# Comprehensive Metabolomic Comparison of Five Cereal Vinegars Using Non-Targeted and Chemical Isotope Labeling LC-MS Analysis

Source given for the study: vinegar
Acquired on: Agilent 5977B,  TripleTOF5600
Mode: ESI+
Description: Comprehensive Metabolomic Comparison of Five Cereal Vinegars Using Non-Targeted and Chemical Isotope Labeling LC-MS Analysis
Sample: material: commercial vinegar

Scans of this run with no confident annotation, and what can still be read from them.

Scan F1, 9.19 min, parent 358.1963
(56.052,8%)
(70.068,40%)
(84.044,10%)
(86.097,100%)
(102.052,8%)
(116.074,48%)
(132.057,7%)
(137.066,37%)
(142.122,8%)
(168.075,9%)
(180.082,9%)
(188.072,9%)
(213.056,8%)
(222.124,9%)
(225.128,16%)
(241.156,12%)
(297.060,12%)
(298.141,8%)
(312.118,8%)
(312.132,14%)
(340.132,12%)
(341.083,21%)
Likely formula C16H27N3O6 ([M+H]+, ion C16H28N3O6+).

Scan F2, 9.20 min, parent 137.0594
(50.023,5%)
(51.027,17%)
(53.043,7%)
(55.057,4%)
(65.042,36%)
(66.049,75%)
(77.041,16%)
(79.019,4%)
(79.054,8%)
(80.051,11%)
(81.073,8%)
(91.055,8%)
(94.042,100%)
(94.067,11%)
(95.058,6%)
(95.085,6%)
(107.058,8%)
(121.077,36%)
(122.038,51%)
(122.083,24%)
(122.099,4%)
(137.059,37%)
Best ion formula, uncertain: C8H9O2+. A better scan would help confirm this. Much of the strong signal is not assigned to this ion.

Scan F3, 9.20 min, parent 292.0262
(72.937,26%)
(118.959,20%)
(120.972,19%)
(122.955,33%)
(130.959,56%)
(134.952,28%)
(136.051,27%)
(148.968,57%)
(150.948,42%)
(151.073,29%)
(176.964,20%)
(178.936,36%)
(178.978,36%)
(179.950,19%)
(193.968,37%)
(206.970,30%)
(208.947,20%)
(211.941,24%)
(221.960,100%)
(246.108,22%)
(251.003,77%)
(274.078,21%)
Likely inorganic or metal-containing ion. A better scan would help confirm this. (p = 0.78)

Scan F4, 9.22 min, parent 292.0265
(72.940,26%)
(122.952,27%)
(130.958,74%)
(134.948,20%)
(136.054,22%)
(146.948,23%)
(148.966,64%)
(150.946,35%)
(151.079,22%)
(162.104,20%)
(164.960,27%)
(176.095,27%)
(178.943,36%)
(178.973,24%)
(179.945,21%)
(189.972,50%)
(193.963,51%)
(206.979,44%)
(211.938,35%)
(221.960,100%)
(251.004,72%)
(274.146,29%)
Likely inorganic or metal-containing ion. A better scan would help confirm this. (p = 0.78)

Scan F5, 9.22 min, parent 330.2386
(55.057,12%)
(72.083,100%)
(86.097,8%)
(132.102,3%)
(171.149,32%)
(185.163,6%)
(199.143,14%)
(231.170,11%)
The ion is C16H32N3O4+. Much of the strong signal is not assigned to this ion.

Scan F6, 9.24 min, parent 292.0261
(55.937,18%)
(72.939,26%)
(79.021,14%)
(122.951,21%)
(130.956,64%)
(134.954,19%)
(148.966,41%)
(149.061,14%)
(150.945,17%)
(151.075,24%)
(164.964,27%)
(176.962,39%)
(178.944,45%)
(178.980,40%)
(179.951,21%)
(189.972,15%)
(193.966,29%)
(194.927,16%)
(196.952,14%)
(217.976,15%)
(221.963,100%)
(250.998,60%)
Likely inorganic or metal-containing ion. (p = 0.80)

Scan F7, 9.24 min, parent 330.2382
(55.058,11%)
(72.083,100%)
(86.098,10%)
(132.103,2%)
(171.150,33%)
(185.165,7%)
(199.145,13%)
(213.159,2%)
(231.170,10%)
The ion is C16H32N3O4+. Much of the strong signal is not assigned to this ion.

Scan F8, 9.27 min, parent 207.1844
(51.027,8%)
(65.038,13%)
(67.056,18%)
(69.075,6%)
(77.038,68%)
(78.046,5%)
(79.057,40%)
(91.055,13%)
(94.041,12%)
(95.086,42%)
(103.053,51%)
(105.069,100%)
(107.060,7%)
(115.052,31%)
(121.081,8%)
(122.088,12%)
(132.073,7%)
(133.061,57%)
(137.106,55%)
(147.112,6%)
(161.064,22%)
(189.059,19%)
Likely formula C13H22N2 ([M+H]+, ion C13H23N2+). Likely class: Benzene and substituted derivatives. (p = 0.79).
Annotated peaks: 65.038: C5H5+ | 77.038: C6H5+ | 91.055: C7H7+ | 95.086: C7H11+ | 103.053: C8H7+ | 105.069: C8H9+ | 107.060: C6H7N2+
